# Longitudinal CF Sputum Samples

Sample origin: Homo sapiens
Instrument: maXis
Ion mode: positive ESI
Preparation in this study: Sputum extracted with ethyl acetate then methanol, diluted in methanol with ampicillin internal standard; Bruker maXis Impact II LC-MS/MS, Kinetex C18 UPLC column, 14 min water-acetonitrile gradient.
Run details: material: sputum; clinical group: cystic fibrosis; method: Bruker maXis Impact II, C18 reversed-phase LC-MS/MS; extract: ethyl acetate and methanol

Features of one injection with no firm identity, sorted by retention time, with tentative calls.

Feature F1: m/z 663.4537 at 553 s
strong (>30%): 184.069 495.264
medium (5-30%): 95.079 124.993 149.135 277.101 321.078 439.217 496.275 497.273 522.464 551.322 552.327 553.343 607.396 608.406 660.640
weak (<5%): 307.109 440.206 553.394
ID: The ion is C42H64O4P+. A better scan would help confirm this. Some main peaks are unassigned, so the spectrum may be mixed.

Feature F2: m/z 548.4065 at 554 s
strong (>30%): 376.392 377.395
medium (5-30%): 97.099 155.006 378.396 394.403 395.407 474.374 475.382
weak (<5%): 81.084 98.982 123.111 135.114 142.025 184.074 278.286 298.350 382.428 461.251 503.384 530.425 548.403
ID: A weak lead: LPE O-24:2, C29H58NO6P, [M+H]+. This spectrum alone may not be enough to confirm it.
Annotated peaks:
- m/z 142.025 C2H9NO4P+
- m/z 376.392 C26H50N+
- m/z 394.403 C26H52NO+
- m/z 548.403 C29H59NO6P+ (precursor)

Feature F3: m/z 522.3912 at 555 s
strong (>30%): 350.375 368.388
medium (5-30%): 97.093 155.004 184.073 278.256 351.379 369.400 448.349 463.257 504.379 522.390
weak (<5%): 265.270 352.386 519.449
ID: The ion is C27H57NO6P+. A better scan would help confirm this.

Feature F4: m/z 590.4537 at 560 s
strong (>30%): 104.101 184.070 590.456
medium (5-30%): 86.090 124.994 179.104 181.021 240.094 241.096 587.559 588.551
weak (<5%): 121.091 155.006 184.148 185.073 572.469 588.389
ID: Best ion formula, uncertain: C32H65NO6P+. A better scan would help confirm this. Some main peaks are unassigned, so the spectrum may be mixed.

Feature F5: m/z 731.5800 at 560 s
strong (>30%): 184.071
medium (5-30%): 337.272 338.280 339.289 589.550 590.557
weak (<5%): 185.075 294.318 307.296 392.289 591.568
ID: Best ion formula, uncertain: C39H80N4O6P+. This ion alone may not settle the call.
Annotated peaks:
- m/z 338.280 C19H36N3O2+
- m/z 339.289 C21H39O3+

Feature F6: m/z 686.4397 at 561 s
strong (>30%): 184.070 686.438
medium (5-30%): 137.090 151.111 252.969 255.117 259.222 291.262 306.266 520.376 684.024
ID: Best ion formula, uncertain: C36H65NO9P+. A better scan would help confirm this.

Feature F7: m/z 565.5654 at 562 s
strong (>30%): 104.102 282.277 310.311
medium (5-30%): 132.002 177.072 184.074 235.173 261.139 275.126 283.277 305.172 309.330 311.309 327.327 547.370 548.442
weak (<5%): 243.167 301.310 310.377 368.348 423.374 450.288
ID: Best ion formula, uncertain: C36H73N2O2+.

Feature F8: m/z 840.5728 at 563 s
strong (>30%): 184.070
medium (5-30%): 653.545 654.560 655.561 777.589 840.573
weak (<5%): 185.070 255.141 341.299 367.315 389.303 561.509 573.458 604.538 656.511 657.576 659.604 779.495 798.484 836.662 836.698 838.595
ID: Best ion formula, uncertain: C46H83NO10P+.

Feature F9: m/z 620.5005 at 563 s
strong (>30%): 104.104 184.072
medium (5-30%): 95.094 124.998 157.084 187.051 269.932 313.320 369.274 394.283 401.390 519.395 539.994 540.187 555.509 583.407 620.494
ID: Best ion formula, uncertain: C34H71NO6P+. Some main peaks are unassigned, so the spectrum may be mixed.

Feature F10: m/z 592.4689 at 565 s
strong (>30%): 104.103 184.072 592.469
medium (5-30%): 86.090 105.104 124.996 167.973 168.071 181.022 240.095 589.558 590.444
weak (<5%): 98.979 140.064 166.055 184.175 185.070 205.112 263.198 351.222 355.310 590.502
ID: The ion is C32H67NO6P+. A better scan would help confirm this.

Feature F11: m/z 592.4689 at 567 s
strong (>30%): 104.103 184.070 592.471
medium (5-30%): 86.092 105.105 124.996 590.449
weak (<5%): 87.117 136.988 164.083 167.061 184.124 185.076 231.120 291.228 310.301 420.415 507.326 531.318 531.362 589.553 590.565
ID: The ion is C32H67NO6P+. A better scan would help confirm this. Some main peaks are unassigned, so the spectrum may be mixed.

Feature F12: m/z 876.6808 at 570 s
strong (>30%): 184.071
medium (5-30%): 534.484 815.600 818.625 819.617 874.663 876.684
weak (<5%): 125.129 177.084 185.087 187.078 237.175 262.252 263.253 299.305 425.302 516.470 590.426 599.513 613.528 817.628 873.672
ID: Best ion formula, uncertain: C52H95NO7P+. A better scan would help confirm this.

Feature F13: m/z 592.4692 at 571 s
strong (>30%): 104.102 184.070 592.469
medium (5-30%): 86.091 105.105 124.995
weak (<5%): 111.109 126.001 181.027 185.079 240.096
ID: The ion is C32H67NO6P+. A better scan would help confirm this. Some main peaks are unassigned, so the spectrum may be mixed.

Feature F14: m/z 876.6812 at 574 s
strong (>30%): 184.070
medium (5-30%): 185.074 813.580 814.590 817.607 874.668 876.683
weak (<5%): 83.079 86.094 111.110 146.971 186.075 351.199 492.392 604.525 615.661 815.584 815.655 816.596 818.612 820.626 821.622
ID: Best ion formula, uncertain: C52H95NO7P+. A better scan would help confirm this.

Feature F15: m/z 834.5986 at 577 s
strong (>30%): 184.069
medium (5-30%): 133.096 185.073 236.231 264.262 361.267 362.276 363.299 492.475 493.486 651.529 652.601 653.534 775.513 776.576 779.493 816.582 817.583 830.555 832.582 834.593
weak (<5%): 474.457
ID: Best ion formula, uncertain: C48H85NO8P+.
